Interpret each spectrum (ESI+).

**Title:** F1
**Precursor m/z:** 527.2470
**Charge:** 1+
70.066   1
84.081   1
201.037   1
203.053   2 C6H12NaO6+
227.054   1
243.048   3 C8H12NaO7+
245.064   5 C8H14NaO7+
261.184   2 C15H26NaO2+
263.199   2 C15H28NaO2+
271.043   1
279.194   5 C15H28NaO3+
280.197   1
287.038   13 C9H12NaO9+
288.042   1
289.054   28 C9H14NaO9+
290.057   3
441.247   1
483.260   3 C23H40NaO9+ loss of CO2
484.262   1
527.248   100 precursor
Interpretation: C24H40NaO11+; most likely C24H40O11 as [M+Na]+. No structure assigned. tR 12.4 min.

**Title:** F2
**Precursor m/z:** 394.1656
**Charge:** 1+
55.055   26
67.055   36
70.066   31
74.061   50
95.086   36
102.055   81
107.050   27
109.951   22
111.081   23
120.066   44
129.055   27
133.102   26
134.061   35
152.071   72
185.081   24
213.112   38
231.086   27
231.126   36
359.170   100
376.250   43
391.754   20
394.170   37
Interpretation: Fragments with one fitting formula: 152.071 C8H10NO2+, 133.102 C10H13+, 129.055 C6H9O3+, 120.066 C4H10NO3+, 111.081 C7H11O+, 107.050 C7H7O+, 102.055 C4H8NO2+, 95.086 C7H11+, 74.061 C3H8NO+, 70.066 C4H8N+, 67.055 C5H7+, 55.055 C4H7+. Often a marker: 70.066 (proline immonium); isomers are possible. tR 12.4 min.

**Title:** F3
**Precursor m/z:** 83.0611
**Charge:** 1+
55.055   10
56.050   19 C3H6N+ loss of HCN
67.055   1
83.061   100 precursor
Interpretation: Ion formula probably C4H7N2+. tR 12.5 min.
Chance of each structure for C4H6N2 [M+H]+: Fomepizole, Cc1cn[nH]c1 9% | 4-methylimidazole, Cc1cnc[nH]1 7% | 1-Methylimidazole, Cn1ccnc1 5% | 2-Methylimidazole, Cc1ncc[nH]1 4% | not listed 75%

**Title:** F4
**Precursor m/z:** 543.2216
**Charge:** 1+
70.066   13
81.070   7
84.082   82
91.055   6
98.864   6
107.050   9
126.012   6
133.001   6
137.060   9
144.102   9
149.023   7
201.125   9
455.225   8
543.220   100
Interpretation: Fragments with one fitting formula: 144.102 C7H14NO2+, 107.050 C7H7O+, 84.082 C5H10N+, 81.070 C6H9+, 70.066 C4H8N+. Often a marker: 84.082 (lysine or pipecolate immonium), 70.066 (proline immonium); isomers are possible. tR 12.4 min.

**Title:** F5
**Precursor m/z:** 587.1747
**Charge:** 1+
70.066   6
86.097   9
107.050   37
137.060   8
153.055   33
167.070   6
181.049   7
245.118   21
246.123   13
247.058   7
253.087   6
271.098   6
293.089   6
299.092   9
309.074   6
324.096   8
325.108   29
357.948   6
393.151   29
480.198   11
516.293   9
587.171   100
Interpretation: Fragments with one fitting formula: 107.050 C7H7O+, 86.097 C5H12N+, 70.066 C4H8N+. Often a marker: 86.097 (leucine or isoleucine immonium), 70.066 (proline immonium); isomers are possible. tR 12.5 min.

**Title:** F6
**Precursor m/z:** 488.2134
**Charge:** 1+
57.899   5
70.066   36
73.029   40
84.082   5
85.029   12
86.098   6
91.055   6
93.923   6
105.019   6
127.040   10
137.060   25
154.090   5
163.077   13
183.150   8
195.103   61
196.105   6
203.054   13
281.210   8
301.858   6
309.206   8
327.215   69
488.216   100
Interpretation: Fragments with one fitting formula: 127.040 C6H7O3+, 105.019 C3H5O4+, 85.029 C4H5O2+. tR 12.5 min.

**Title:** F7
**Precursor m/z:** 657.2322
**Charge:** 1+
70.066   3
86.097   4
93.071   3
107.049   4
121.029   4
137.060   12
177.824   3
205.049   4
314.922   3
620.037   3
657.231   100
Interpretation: Fragments with one fitting formula: 107.049 C7H7O+, 86.097 C5H12N+, 70.066 C4H8N+. Often a marker: 86.097 (leucine or isoleucine immonium), 70.066 (proline immonium); isomers are possible. tR 12.5 min.

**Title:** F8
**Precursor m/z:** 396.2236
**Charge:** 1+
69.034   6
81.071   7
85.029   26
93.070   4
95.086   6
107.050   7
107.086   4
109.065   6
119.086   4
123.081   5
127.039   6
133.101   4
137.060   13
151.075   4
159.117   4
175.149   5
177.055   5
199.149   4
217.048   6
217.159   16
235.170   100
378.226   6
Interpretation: Formula candidates: C17H34NO9+ (score 0.60, explains 65%). If right, neutral C17H30O9, [M+NH4]+. Assuming C17H34NO9+: peaks explained: 235.170 C15H23O2+, 217.159 C15H21O+, 199.149 C15H19+, 177.055 C10H9O3+, 175.149 C13H19+, 151.075 C9H11O2+, 137.060 C8H9O2+, 133.101 C10H13+, 127.039 C6H7O3+, 123.081 C8H11O+, 119.086 C9H11+, 109.065 C7H9O+, 107.086 C8H11+, 107.050 C7H7O+, 95.086 C7H11+, 93.070 C7H9+, 85.029 C4H5O2+, 81.071 C6H9+, 69.034 C4H5O+. tR 12.5 min.

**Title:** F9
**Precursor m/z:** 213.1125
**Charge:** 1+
57.071   17 C4H9+
67.055   15 C5H7+
69.071   38 C5H9+
81.071   28 C6H9+
83.086   25 C6H11+
85.066   16 C5H9O+
88.076   100
93.071   22 C7H9+
95.086   50 C7H11+
99.081   12 C6H11O+
107.086   25 C8H11+
109.102   15 C8H13+
111.081   11 C7H11O+
121.102   27 C9H13+ loss of C2H4O4
135.117   28 C10H15+ loss of CH2O4
137.133   13
139.112   11 C9H15O+ loss of C2H2O3
153.128   11
177.164   32
195.116   12
195.175   11
213.111   15 precursor
Interpretation: The ion is C11H17O4+. tR 12.4 min.

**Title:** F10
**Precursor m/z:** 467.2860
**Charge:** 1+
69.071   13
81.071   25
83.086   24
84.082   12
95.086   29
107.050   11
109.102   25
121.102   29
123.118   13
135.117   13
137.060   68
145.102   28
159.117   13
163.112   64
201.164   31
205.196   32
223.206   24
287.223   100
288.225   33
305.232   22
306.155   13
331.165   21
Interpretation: Neutral losses: C6H12O6 to 287.223. Fragments with one fitting formula: 163.112 C11H15O+, 159.117 C12H15+, 145.102 C11H13+, 123.118 C9H15+, 121.102 C9H13+, 109.102 C8H13+, 107.050 C7H7O+, 95.086 C7H11+, 84.082 C5H10N+, 83.086 C6H11+, 81.071 C6H9+. tR 12.4 min.

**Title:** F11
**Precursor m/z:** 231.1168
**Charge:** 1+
55.055   5 C4H7+
69.034   8 C4H5O+
81.034   7 C5H5O+
81.071   3
83.050   100 C5H7O+
84.053   5
85.029   3
97.029   6 C5H5O2+
119.086   6 C9H11+
131.086   5 C10H11+
132.048   3
144.081   3
145.101   5
149.075   14 C5H13N2OS+ loss of C5H6O
154.087   27 C8H12NO2+ loss of C2H7NS
173.133   3
174.128   13
186.104   3
213.066   8
214.098   3
214.145   5
231.114   6
Interpretation: C10H19N2O2S+; most likely C10H18N2O2S as [M+H]+. No structure assigned. Class: Carboxylic acids and derivatives. tR 12.5 min.

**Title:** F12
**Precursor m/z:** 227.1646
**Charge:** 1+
55.055   14 C4H7+
67.055   9 C5H7+
69.071   38 C5H9+
79.055   8 C6H7+
81.071   22 C6H9+
83.086   36 C6H11+
93.071   19 C7H9+
95.086   19 C7H11+
96.045   8
96.081   15
97.065   8 C6H9O+
100.113   100
107.086   13 C8H11+
111.081   10 C7H11O+
114.092   9
114.962   8
121.102   13 C9H13+
163.148   15 C12H19+ loss of CH2O2 + H2O
167.070   20
182.174   7
209.094   10
209.168   23
Interpretation: C13H23O3+; most likely C13H22O3 as [M+H]+. No structure assigned. tR 12.5 min.

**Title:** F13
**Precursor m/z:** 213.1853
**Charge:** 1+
55.055   9 C4H7+
57.034   9 C3H5O+
57.071   9 C4H9+
67.055   12 C5H7+
69.071   34 C5H9+
71.050   13 C4H7O+
81.071   27 C6H9+
83.050   9 C5H7O+
83.086   16 C6H11+
85.066   16 C5H9O+
88.076   100
93.071   16 C7H9+
95.086   44 C7H11+
97.102   13 C7H13+
99.081   13 C6H11O+
107.086   26 C8H11+
109.101   14 C8H13+
121.102   26
135.117   21 C10H15+ loss of C3H10O2
137.133   16 C10H17+ loss of C3H8O2
139.112   11 C9H15O+ loss of C4H10O
177.164   34 C13H21+ loss of 2 H2O
Interpretation: C13H25O2+; most likely C13H24O2 as [M+H]+. No structure assigned. tR 12.5 min.

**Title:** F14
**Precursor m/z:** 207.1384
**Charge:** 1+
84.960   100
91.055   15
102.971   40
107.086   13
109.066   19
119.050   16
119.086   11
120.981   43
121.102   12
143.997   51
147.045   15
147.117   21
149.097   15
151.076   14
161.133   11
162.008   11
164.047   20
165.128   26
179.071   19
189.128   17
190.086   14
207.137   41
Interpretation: The ion is C13H19O2+. tR 12.4 min.

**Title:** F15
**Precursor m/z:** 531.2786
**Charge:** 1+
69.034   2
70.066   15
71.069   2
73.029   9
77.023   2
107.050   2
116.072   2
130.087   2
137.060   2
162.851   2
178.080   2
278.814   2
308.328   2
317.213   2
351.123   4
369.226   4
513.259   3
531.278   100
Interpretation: Neutral losses: C6H10O5 to 369.226. Fragments with one fitting formula: 130.087 C6H12NO2+, 116.072 C5H10NO2+, 107.050 C7H7O+, 73.029 C3H5O2+. tR 12.4 min.

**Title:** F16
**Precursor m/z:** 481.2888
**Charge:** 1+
60.045   2 C2H6NO+
70.066   2 C4H8N+
81.071   2 C6H9+
85.029   2 C4H5O2+
86.097   3 C5H12N+
107.050   2 C7H7O+
121.102   1 C9H13+
137.060   2 C8H9O2+
151.049   9 C5H8N2NaO2+
152.032   5 C5H7NNaO3+
163.112   2 C11H15O+
169.059   6 C5H10N2NaO3+
246.051   1
314.386   2
334.237   13 C18H33NNaO3+
335.222   3
353.231   8 C18H34NaO5+
436.265   3
441.116   16
464.262   3
465.264   1
481.290   100 precursor
Interpretation: C23H42N2NaO7+; most likely C23H42N2O7 as [M+Na]+. No structure assigned. Class: Carboxylic acids and derivatives. tR 12.4 min.

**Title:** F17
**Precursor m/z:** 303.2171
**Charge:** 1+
67.055   43 C5H7+
69.071   58 C5H9+
74.061   45
79.055   27 C6H7+
81.071   50 C6H9+
83.086   27 C6H11+
91.055   25 C7H7+
93.070   46 C7H9+
95.086   29 C7H11+
99.081   26 C6H11O+
102.056   57
105.071   24 C8H9+
107.050   62 C7H7O+
107.086   31 C8H11+
120.066   100
121.101   24 C9H13+
133.101   23 C10H13+
135.117   23 C10H15+
156.081   28
249.186   55 C16H25O2+ loss of 3 H2O
267.195   44
286.202   29
Interpretation: C16H31O5+; most likely C16H30O5 as [M+H]+. No structure assigned. tR 12.5 min.

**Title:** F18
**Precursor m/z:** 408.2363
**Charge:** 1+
91.055   4 C7H7+
105.070   4 C8H9+
107.050   6 C7H7O+
123.044   4 C7H7O2+
123.081   6 C8H11O+
129.123   3
143.107   4 C8H15O2+
242.205   3 C18H26+•
298.693   3
390.224   4
408.237   100 precursor
Interpretation: Ion formula probably C20H35NNaO6+. This scan alone may not settle the call. tR 12.4 min.

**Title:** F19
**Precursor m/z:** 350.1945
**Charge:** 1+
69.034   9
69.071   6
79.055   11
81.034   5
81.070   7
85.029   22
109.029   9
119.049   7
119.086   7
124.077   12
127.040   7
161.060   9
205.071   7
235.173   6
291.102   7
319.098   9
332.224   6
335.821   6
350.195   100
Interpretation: Fragments with one fitting formula: 127.040 C6H7O3+, 124.077 C7H10NO+, 119.086 C9H11+, 109.029 C6H5O2+, 85.029 C4H5O2+, 81.070 C6H9+, 81.034 C5H5O+, 79.055 C6H7+. tR 12.5 min.

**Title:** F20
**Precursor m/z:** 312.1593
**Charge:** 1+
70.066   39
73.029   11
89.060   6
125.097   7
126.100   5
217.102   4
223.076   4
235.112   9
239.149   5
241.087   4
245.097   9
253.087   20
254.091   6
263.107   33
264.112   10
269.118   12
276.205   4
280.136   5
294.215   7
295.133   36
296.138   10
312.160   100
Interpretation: Neutral losses: NH3 to 295.133, C3H9N to 253.087. Fragments with one fitting formula: 125.097 C8H13O+, 89.060 C4H9O2+, 73.029 C3H5O2+. Often a marker: 89.060 (polyethylene glycol unit); isomers are possible. tR 12.4 min.

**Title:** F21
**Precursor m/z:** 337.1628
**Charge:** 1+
57.034   3 C3H5O+
67.055   4 C5H7+
79.054   3 C6H7+
81.071   5 C6H9+
93.070   12 C7H9+
95.050   4 C6H7O+
95.086   5 C7H11+
95.987   3
97.066   3 C6H9O+
107.086   7 C8H11+
109.102   3 C8H13+
121.102   3 C9H13+
133.102   5 C10H13+
135.081   3 C9H11O+
201.949   3
203.053   20 C6H12NaO6+
337.162   100 precursor
Interpretation: C16H26NaO6+; most likely C16H26O6 as [M+Na]+. No structure assigned. tR 12.5 min.

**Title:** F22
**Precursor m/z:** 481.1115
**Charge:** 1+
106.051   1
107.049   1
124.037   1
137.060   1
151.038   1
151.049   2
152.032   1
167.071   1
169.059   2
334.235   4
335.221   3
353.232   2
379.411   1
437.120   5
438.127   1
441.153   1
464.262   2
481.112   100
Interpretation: The ion is C20H26KO11+. Another ion of the same compound would help confirm this. tR 12.5 min.

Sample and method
Organism: Cyrtopodium glutiniferum
Instrument: Q Exactive Plus
Preparation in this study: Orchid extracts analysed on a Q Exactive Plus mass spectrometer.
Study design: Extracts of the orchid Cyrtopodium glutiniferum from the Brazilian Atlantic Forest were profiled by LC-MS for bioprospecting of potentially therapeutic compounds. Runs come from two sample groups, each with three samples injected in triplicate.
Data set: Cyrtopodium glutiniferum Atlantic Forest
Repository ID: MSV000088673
